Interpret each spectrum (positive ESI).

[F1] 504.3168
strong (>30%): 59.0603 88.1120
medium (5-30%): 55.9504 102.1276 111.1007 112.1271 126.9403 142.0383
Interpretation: Small ions: 102.1276 C6H16N+, 88.1120 C5H14N+, 59.0603 C2H7N2+. No confident formula. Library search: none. tR 910 s. Collision energy 30.

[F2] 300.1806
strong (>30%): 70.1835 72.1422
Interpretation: Ion formula probably C15H26NO5+. This scan alone may not settle the call. Some main peaks are unassigned, so the spectrum may be mixed. tR 910 s. Collision energy 30.

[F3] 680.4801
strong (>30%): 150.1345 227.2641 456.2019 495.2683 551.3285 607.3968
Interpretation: Ion formula probably C42H67NO4P+. This scan alone may not settle the call. tR 911 s. Collision energy 30.

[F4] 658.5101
strong (>30%): 89.0593 [C4H9O2+] 133.0862 [C6H13O3+]
medium (5-30%): 163.0524 298.1024 327.2033 [C17H29NO5+•] 385.2749
Interpretation: Ion formula probably C33H72NO11+. Confidence 0.69. tR 910 s. Collision energy 30.

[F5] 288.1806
strong (>30%): 88.0756 [C4H10NO+] 106.0861 [C4H12NO2+]
medium (5-30%): 58.9773 121.0742 127.8902 165.8977 227.2028 275.1837
Interpretation: Ion formula probably C14H26NO5+. This scan alone may not settle the call. Confidence 0.88. The spectrum may be mixed. tR 910 s. Collision energy 30.

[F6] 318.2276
strong (>30%): 97.0648 [C6H9O+] 99.0441 [C5H7O2+] 108.0043 123.0812 [C8H11O+] 157.0875 [C11H11N+•]
Interpretation: Ion formula probably C16H32NO5+. This scan alone may not settle the call. Confidence 0.86. The spectrum may be mixed. tR 912 s. Collision energy 30.

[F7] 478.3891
strong (>30%): 88.1119 [C5H14N+]
medium (5-30%): 59.0603 97.0644 [C6H9O+] 99.0436 [C5H7O2+] 102.1280 [C6H16N+] 118.0652 [C8H8N+] 172.0823 398.3877
Interpretation: Ion formula probably C29H52NO4+. Confidence 0.76. The spectrum may be mixed. tR 911 s. Collision energy 30.

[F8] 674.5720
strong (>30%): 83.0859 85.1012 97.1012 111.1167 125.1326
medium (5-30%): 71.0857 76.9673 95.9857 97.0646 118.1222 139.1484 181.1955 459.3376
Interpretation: Ranked ion formulas (unconfirmed): C42H76NO5+ (score 0.91, explains 68%). Under C42H76NO5+: fragment formulas: 181.1955 C13H25+, 139.1484 C10H19+, 125.1326 C9H17+, 111.1167 C8H15+, 97.1012 C7H13+, 97.0646 C6H9O+, 85.1012 C6H13+, 83.0859 C6H11+, 71.0857 C5H11+. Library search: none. The spectrum may be mixed. tR 912 s. Collision energy 30.

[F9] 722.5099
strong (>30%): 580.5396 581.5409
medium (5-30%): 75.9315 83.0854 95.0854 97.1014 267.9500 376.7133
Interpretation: Small ions: 97.1014 C7H13+, 95.0854 C7H11+, 83.0854 C6H11+. No confident formula. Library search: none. The spectrum may be mixed. tR 912 s. Collision energy 30.

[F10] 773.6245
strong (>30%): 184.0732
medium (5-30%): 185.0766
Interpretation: Probably PC O-36:2, C44H86NO7P, as [M+H]+. The selected precursor is its M+1 isotope peak. Confidence 0.90. tR 912 s. Collision energy 30.

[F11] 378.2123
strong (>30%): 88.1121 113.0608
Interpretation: Ion formula C17H32NO8+; adduct and structure open. This scan alone may not settle the call. Confidence 0.96. tR 911 s. Collision energy 30.

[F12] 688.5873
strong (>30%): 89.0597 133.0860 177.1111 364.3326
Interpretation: Ion formula probably C43H78NO5+. This scan alone may not settle the call. Confidence 0.83. tR 912 s. Collision energy 30.

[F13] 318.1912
strong (>30%): 97.0647 [C6H9O+] 99.0435 [C5H7O2+] 113.0596 [C6H9O2+] 115.0751 [C6H11O2+] 137.0971
Interpretation: Ion formula probably C15H28NO6+. This scan alone may not settle the call. Confidence 0.89. tR 913 s. Collision energy 30.

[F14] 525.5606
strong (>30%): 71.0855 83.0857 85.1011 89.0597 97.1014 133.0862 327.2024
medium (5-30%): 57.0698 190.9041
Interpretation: Small ions: 97.1014 C7H13+, 89.0597 C4H9O2+, 85.1011 C6H13+, 83.0857 C6H11+, 71.0855 C5H11+, 57.0698 C4H9+. No confident formula. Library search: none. tR 913 s. Collision energy 30.

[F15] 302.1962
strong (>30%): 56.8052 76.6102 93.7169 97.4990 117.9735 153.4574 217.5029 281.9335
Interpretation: Ion formula probably C15H28NO5+. This scan alone may not settle the call. Some main peaks are unassigned, so the spectrum may be mixed. tR 911 s. Collision energy 30.

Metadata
Sample origin: Caenorhabditis elegans
Mass spectrometer: Thermo Orbitrap ID-X Tribrid
Sample: method: positive mode lipidomics, C18; time: day 1 adult; genotype: osm-8(dr170) ptr-23(dr180) double mutant; medium: NGM plates with OP50, 51 mM NaCl; material: whole worms (day 1 adults); sample source: C.Elegans tissue
Study: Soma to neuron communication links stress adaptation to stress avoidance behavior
